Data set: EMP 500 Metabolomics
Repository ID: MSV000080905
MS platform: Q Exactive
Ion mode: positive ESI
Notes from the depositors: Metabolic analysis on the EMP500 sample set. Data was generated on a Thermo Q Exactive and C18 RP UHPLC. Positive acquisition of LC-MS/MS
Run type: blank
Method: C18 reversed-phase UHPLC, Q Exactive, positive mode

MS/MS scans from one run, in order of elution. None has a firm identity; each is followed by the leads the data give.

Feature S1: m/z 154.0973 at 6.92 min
59.061	18	C2H7N2+ loss of C5H5NO
68.050	8	C4H6N+ loss of C3H6N2O
70.065	11	C4H8N+ loss of C3H4N2O
71.061	7	C3H7N2+ loss of C4H5NO
89.002	22
90.000	14
95.060	10	C5H7N2+ loss of C2H5NO
98.007	10
101.011	18
109.076	11	C6H9N2+ loss of CH3NO
112.050	10	C4H6N3O+ loss of C3H6
112.087	34	C5H10N3+ loss of C2H2O
113.071	10	C5H9N2O+ loss of C2H3N
113.107	9
117.959	10
126.066	100	C5H8N3O+ loss of C2H4
136.087	9	C7H10N3+ loss of H2O
154.097	95	precursor
-> Likely formula C7H11N3O ([M+H]+, ion C7H12N3O+). Confidence 0.86.
Ranked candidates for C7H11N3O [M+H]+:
  N-Acetylhistamine, CC(=O)NCCc1c[nH]cn1 0.34
  something else 0.66

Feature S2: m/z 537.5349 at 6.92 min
62.024	1
85.101	1
138.949	2
241.144	2
277.890	2
281.294	29	C18H37N2+
282.278	100	C18H36NO+
283.282	3
299.305	25	C18H39N2O+
406.207	2
-> Likely N-[2-(hexadecanoylamino)ethyl]hexadecanamide, CCCCCCCCCCCCCCCC(=O)NCCNC(=O)CCCCCCCCCCCCCCC or a close isomer (C34H68N2O2, [M+H]+). Class: Fatty Acyls. Confidence 0.72.
Ranked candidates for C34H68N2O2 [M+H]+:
  N-[2-(hexadecanoylamino)ethyl]hexadecanamide, CCCCCCCCCCCCCCCC(=O)NCCNC(=O)CCCCCCCCCCCCCCC 0.72
  2-hexyl-N-[2-(2-hexyldecanoylamino)ethyl]decanamide, CCCCCCCCC(CCCCCC)C(=O)NCCNC(=O)C(CCCCCC)CCCCCCCC 0.04
  something else 0.24

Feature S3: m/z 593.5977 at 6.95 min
61.076	1
201.902	1
206.175	1
309.326	34	C20H41N2+
310.309	100	C20H40NO+
311.313	7
327.337	17	C20H43N2O+
338.338	1
533.760	1
-> Likely CCCCCCCCCCCCCCCCCC(=O)NCCNC(=O)CCCCCCCCCCCCCCCCC or a close isomer (C38H76N2O2, [M+H]+). Confidence 0.75.
Ranked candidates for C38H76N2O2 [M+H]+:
  CCCCCCCCCCCCCCCCCC(=O)NCCNC(=O)CCCCCCCCCCCCCCCCC 0.75
  something else 0.25

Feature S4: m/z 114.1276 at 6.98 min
55.055	5	C4H7+ loss of C3H9N
56.050	28	C3H6N+ loss of C4H10
58.066	100	C3H8N+ loss of C4H8
59.061	38
60.045	5
67.029	8
68.050	4
69.045	9
69.070	3
70.065	5	C4H8N+ loss of C3H8
71.086	11	C5H11+ loss of C2H5N
72.081	27	C4H10N+ loss of C3H6
73.076	85
74.060	13
74.097	10	C4H12N+ loss of C3H4
83.061	9
96.081	7
114.128	30	precursor
-> Likely formula C7H15N ([M+H]+, ion C7H16N+). Confidence 0.74.
Ranked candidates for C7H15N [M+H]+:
  N-ethenyl-3-methylbutan-1-amine, C=CNCCC(C)C 0.06
  1-(3-methylbutyl)aziridine, CC(C)CCN1CC1 0.05
  something else 0.89

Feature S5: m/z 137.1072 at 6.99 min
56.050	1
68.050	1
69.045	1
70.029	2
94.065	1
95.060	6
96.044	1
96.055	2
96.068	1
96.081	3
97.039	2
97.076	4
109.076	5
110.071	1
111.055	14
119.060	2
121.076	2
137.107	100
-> Ion formula C8H13N2+; adduct and structure open.

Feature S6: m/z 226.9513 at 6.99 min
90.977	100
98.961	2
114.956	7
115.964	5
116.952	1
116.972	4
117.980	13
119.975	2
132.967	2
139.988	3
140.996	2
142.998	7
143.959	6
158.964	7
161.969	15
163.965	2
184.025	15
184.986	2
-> Reads as inorganic or metal-containing ion. Confidence 0.80.

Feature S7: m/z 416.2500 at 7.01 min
73.029	81	C3H5O2+
80.948	28
86.969	7
87.044	7	C4H7O2+
89.060	100	C4H9O2+
109.985	5
133.086	41	C6H13O3+
177.112	10	C8H17O4+
180.067	6
318.096	7
406.865	7
-> Likely formula C17H34O10 ([M+NH4]+, ion C17H38NO10+). Class: Carboxylic acids and derivatives. Confidence 0.88.
Ranked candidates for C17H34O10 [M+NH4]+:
  O=COCCOCCOCCOCCOCCOCCOCCOCCO (in silico) 0.21
  something else 0.79

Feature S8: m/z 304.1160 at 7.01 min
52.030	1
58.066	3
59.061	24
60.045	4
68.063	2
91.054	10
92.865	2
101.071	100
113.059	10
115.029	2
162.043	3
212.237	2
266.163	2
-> By mass alone: 101.071 C4H9N2O+, 91.054 C7H7+, 59.061 C2H7N2+.

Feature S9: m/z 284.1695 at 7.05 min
73.029	70	C3H5O2+
80.948	16
89.060	100	C4H9O2+
90.063	3
107.967	3
129.157	2
133.086	60	C6H13O3+
148.982	4
177.112	7	C8H17O4+
233.901	15
239.149	56	C10H23O6+ loss of CH3NO
261.895	4
-> Likely formula C11H22O7 ([M+NH4]+, ion C11H26NO7+). Confidence 0.89.
Ranked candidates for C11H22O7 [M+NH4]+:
  O=COCCOCCOCCOCCOCCO (in silico) 0.18
  something else 0.82

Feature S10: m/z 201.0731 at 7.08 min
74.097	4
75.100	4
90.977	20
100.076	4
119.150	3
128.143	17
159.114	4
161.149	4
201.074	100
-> Ion formula probably C8H10N4NaO+. This ion alone may not settle the call.

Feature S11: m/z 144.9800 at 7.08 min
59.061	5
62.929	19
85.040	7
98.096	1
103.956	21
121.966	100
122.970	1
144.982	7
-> Reads as inorganic or metal-containing ion. A better scan would help confirm this. Confidence 0.78.

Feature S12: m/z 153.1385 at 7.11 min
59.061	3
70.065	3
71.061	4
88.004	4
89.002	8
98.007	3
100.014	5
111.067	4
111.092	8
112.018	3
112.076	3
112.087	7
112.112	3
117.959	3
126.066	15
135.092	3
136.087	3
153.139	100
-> Ion formula probably C9H17N2+.

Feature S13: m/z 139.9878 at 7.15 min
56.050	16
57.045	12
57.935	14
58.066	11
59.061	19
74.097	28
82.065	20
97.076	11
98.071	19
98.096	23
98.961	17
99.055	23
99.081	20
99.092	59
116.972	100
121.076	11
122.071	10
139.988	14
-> Reads as nickel adduct ion (NiC4H6N2+). Confidence 0.60.

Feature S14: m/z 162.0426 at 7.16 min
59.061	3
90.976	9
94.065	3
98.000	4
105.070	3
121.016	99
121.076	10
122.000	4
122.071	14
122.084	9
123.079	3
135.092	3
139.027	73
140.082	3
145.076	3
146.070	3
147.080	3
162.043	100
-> No annotation.

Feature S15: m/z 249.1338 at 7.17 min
59.061	4
70.016	3
79.054	8	C6H7+
81.070	10	C6H9+
87.020	5	C2H3N2O2+
94.075	3
95.060	4	C5H7N2+
124.087	57	C6H10N3+
125.072	7	C6H9N2O+
125.091	16
134.957	4
148.088	5
162.043	100	C8H6N2O2+•
166.097	4	C8H12N3O+ loss of C4H5NO
190.098	22	C10H12N3O+ loss of C2H5NO
207.124	9	C10H15N4O+ loss of C2H2O
-> Ion formula probably C12H17N4O2+. This ion alone may not settle the call. Confidence 0.82.
